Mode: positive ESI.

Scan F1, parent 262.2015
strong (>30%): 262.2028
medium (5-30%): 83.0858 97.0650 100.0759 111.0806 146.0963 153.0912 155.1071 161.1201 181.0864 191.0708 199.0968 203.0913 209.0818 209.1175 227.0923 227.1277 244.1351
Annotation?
Best ion formula, uncertain: C13H28NO4+. This scan alone may not settle the call. It comes off at 3.5 min.

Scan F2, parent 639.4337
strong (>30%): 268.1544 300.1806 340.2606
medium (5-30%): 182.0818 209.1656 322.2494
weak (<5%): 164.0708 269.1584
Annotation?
Ranked ion formulas (unconfirmed): C33H59N4O8+, score 0.27. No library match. It comes off at 3.7 min.

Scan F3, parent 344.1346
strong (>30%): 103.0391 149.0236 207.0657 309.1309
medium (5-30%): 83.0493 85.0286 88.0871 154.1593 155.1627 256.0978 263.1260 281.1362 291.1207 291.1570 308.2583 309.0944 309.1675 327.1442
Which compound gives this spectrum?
Assigned ions: 207.0657 C11H11O4+, 149.0236 C8H5O3+, 103.0391 C4H7O3+, 83.0493 C5H7O+. Best ion formula, uncertain: C15H22NO8+. It comes off at 5.3 min.

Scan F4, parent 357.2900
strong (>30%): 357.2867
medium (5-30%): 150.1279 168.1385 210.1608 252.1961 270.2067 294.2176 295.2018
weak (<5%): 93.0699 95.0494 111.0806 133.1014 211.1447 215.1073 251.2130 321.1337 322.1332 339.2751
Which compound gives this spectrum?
Low-mass fragments fit 168.1385 C10H18NO+, 150.1279 C10H16N+, 133.1014 C10H13+, 111.0806 C7H11O+, 95.0494 C6H7O+, 93.0699 C7H9+. No confident formula. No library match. It comes off at 4.0 min.

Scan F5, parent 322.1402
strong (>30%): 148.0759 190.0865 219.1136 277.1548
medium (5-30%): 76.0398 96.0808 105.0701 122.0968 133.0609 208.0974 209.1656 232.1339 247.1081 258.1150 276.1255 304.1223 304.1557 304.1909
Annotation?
Mass differences fit C2H5NO2 to 247.1081. Peaks explained: 247.1081 C13H15N2O3+, 219.1136 C12H15N2O2+, 190.0865 C11H12NO2+, 148.0759 C9H10NO+, 133.0609 C4H9N2O3+, 105.0701 C8H9+. C15H20N3O5+; most likely C15H19N3O5 as [M+H]+. No structure assigned. Confidence 0.89. It comes off at 4.4 min.

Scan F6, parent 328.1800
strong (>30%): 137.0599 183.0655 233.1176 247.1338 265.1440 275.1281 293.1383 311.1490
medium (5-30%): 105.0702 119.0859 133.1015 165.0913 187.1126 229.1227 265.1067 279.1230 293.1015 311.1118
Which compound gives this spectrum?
Low-mass fragments fit 165.0913 C10H13O2+, 137.0599 C8H9O2+, 133.1015 C10H13+, 119.0859 C9H11+, 105.0702 C8H9+. No confident formula. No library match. It comes off at 5.3 min.

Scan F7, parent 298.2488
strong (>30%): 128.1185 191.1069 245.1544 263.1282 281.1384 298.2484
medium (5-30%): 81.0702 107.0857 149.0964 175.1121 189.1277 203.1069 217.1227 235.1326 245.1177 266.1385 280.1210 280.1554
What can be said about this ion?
Low-mass fragments fit 128.1185 C6H14N3+, 107.0857 C8H11+, 81.0702 C6H9+. No confident formula. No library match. It comes off at 5.5 min.

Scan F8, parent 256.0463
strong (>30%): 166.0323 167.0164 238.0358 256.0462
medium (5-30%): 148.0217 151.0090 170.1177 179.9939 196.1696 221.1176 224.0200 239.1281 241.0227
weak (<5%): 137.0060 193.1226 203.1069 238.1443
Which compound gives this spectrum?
Mass differences fit H2O to 238.0358. Assigned ions: 238.0358 C11H12NOS2+, 179.9939 C8H6NS2+, 167.0164 C8H7O2S+, 166.0323 C8H8NOS+. Best ion formula, uncertain: C11H14NO2S2+. Confidence 0.57. It comes off at 5.3 min.
Structure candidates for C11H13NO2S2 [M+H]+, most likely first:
COc1ccc(N2CC(O)CSC2=S)cc1 (in silico) 11%
none of these 89%

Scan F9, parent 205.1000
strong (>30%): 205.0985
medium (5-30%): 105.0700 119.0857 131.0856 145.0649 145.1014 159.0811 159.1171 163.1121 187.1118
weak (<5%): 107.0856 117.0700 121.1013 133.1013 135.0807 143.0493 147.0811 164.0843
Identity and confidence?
Main product ions: 131.0856 C10H11+, 119.0857 C9H11+, 105.0700 C8H9+. Best ion formula, uncertain: C11H13N2O2+. Confidence 0.83. It comes off at 5.4 min.

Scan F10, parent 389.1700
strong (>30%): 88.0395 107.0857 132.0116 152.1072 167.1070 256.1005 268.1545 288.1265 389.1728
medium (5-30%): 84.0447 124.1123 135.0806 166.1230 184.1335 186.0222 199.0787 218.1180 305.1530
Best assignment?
Low-mass fragments fit 167.1070 C10H15O2+, 166.1230 C10H16NO+, 152.1072 C9H14NO+, 135.0806 C9H11O+, 124.1123 C8H14N+, 107.0857 C8H11+, 88.0395 C3H6NO2+, 84.0447 C4H6NO+. Commonly read as 84.0447 (glutamate or glutamine fragment), though other structures fit. No confident formula. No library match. It comes off at 4.6 min.

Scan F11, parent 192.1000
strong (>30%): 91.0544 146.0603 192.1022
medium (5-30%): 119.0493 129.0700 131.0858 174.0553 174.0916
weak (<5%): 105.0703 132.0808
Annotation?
No confident formula. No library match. It comes off at 4.0 min.

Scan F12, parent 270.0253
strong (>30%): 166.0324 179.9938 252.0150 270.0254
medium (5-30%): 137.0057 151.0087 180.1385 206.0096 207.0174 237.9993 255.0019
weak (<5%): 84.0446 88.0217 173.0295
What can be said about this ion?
Mass differences fit H2O to 252.0150, CH4O to 237.9993, CH2O2 + H2O to 206.0096. Main product ions: 252.0150 C11H10NO2S2+, 206.0096 C10H8NS2+, 179.9938 C8H6NS2+, 166.0324 C8H8NOS+. C11H12NO3S2+; most likely C11H11NO3S2 as [M+H]+. No structure assigned. Confidence 0.73. It comes off at 5.4 min.

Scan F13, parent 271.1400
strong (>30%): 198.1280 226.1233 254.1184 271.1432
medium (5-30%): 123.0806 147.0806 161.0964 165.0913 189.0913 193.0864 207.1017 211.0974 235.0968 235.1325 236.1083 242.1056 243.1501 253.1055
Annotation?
Low-mass fragments fit 165.0913 C10H13O2+, 123.0806 C8H11O+. No confident formula. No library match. It comes off at 3.9 min.

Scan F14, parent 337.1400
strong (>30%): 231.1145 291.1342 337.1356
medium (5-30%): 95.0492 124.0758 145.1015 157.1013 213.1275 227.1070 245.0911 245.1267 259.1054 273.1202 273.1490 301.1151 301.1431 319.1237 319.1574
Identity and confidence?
Mass differences fit CH2O2 to 291.1342. Low-mass fragments fit 157.1013 C12H13+, 145.1015 C11H13+, 124.0758 C7H10NO+, 95.0492 C6H7O+. No confident formula. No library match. It comes off at 4.9 min.

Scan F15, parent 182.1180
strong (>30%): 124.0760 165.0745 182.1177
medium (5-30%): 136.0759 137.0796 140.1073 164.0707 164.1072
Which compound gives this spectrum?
Mass differences fit H2O to 164.1072, C2H6O to 136.0759. Peaks explained: 164.1072 C10H14NO+, 124.0760 C7H10NO+. C10H16NO2+; most likely C10H15NO2 as [M+H]+. No structure assigned. Confidence 0.76. It comes off at 4.5 min.

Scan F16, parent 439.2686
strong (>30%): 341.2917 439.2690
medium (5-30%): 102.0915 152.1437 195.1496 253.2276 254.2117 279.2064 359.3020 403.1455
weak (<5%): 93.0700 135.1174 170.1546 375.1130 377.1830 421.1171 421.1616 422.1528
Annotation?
Mass differences fit HPO3 to 359.3020, H3PO4 to 341.2917. Low-mass fragments fit 170.1546 C10H20NO+, 152.1437 C10H18N+, 135.1174 C10H15+, 102.0915 C5H12NO+, 93.0700 C7H9+. No confident formula. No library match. It comes off at 3.3 min.

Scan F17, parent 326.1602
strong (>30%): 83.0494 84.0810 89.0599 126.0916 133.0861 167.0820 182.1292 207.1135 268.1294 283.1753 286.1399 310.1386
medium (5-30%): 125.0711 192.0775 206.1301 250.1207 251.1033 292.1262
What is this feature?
Low-mass fragments fit 167.0820 C8H11N2O2+, 133.0861 C6H13O3+, 126.0916 C7H12NO+, 125.0711 C6H9N2O+, 89.0599 C4H9O2+, 84.0810 C5H10N+, 83.0494 C5H7O+. Commonly read as 133.0861 (polyethylene glycol unit), 89.0599 (polyethylene glycol unit), 84.0810 (lysine or pipecolate immonium), though other structures fit. No confident formula. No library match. It comes off at 2.8 min.

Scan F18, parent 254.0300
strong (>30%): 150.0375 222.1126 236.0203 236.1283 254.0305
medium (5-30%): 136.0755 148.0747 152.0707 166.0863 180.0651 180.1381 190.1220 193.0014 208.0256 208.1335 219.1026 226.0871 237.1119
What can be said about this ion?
Mass differences fit H2O to 236.0203, CH2O2 to 208.0256. No confident formula. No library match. It comes off at 5.1 min.

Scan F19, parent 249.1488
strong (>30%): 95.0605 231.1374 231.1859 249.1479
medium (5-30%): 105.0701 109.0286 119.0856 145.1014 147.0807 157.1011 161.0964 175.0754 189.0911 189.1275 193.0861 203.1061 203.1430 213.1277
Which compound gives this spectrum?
Mass differences fit H2O to 231.1374, 2 H2O to 213.1277, CH2O2 to 203.1430, C4H8 to 193.0861. Fragments: 231.1374 C15H19O2+, 193.0861 C11H13O3+, 109.0286 C6H5O2+. C15H21O3+; most likely C15H20O3 as [M+H]+. No structure assigned. Confidence 0.83. It comes off at 5.5 min.

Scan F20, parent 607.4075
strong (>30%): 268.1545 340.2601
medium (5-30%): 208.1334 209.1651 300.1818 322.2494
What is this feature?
Ranked ion formulas (unconfirmed): C32H55N4O7+, score 0.81. If right, neutral C32H54N4O7, [M+H]+. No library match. It comes off at 3.7 min.

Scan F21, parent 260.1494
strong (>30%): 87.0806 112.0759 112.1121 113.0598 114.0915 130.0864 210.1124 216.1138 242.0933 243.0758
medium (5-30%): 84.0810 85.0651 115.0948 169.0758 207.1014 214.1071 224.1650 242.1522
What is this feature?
Mass differences fit C2H6O to 214.1071, C6H10O4 to 114.0915. Peaks explained: 210.1124 C11H16NO3+, 130.0864 C6H12NO2+, 114.0915 C6H12NO+, 113.0598 C6H9O2+, 112.0759 C6H10NO+, 87.0806 C5H11O+. C12H22NO5+; most likely C12H21NO5 as [M+H]+. No structure assigned. Confidence 0.80. It comes off at 3.0 min.

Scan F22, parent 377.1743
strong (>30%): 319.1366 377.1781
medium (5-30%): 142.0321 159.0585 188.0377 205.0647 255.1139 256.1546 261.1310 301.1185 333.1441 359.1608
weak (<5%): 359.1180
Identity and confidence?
No confident formula. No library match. It comes off at 3.4 min.

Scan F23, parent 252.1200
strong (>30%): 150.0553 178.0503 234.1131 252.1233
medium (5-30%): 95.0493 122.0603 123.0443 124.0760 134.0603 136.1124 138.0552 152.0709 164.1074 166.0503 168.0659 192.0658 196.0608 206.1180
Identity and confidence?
Low-mass fragments fit 136.1124 C9H14N+, 124.0760 C7H10NO+, 95.0493 C6H7O+. No confident formula. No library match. It comes off at 4.4 min.

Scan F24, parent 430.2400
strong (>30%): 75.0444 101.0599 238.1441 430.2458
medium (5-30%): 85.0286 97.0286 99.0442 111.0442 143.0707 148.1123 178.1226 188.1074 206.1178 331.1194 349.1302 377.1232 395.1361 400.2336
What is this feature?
Low-mass fragments fit 148.1123 C10H14N+, 143.0707 C7H11O3+, 111.0442 C6H7O2+, 101.0599 C5H9O2+, 99.0442 C5H7O2+, 97.0286 C5H5O2+, 85.0286 C4H5O2+, 75.0444 C3H7O2+. No confident formula. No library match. It comes off at 3.4 min.

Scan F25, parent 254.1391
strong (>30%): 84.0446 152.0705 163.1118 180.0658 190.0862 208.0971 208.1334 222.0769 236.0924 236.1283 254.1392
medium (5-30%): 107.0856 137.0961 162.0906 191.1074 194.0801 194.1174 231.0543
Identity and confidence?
Mass differences fit H2O to 236.1283, CH2O2 to 208.1334, C2H6O to 208.0971, C2H4O2 to 194.1174. Main product ions: 236.1283 C13H18NO3+, 208.0971 C11H14NO3+. C13H20NO4+; most likely C13H19NO4 as [M+H]+. No structure assigned. Confidence 0.76. It comes off at 4.3 min.

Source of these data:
Source given for the study: environmental samples
MS platform: Q Exactive
Sample: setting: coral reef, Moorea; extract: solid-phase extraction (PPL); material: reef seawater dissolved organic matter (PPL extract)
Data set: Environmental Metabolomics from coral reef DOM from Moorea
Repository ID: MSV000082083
